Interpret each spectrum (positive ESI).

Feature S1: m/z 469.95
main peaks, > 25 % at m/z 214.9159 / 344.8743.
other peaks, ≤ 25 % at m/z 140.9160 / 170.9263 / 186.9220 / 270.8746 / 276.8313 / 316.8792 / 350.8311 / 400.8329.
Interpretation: Likely inorganic or metal-containing ion. Retention 1.5 min.

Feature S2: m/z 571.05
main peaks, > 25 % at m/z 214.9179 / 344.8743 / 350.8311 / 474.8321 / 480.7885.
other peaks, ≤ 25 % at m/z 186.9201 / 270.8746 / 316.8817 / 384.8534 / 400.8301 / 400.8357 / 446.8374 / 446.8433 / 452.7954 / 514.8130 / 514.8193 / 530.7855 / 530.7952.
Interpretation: Likely inorganic or metal-containing ion. Retention 1.5 min.

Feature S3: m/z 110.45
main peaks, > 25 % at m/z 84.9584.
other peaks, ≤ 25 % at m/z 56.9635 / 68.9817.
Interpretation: Likely inorganic or metal-containing ion. Retention 1.5 min.

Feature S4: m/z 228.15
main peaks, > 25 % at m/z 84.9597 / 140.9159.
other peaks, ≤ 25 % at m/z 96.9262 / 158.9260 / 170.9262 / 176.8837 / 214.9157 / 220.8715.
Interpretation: Likely inorganic or metal-containing ion. Retention 1.5 min.

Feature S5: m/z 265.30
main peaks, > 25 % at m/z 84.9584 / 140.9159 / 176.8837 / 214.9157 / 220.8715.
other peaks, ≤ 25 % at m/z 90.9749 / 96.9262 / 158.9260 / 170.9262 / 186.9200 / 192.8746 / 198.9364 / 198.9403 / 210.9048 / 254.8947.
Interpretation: Likely inorganic or metal-containing ion. Retention 1.5 min.

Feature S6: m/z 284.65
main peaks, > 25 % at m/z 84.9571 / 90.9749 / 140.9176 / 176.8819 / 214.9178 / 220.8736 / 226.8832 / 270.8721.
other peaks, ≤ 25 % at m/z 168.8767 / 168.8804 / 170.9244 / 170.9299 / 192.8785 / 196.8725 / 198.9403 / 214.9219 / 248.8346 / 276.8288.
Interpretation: Likely inorganic or metal-containing ion. Retention 1.5 min.

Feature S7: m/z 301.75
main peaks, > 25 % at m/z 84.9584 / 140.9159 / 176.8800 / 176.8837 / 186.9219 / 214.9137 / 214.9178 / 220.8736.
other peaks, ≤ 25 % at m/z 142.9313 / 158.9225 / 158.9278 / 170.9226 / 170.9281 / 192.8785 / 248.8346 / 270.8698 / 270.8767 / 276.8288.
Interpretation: Likely inorganic or metal-containing ion. Retention 1.5 min.

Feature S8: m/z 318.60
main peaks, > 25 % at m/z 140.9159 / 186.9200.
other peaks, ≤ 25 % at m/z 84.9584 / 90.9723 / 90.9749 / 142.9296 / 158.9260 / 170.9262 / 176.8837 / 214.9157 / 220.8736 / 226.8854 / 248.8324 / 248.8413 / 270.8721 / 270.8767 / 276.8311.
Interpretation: Likely inorganic or metal-containing ion. Retention 1.5 min.

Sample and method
Species named by the depositors: Water
Sample: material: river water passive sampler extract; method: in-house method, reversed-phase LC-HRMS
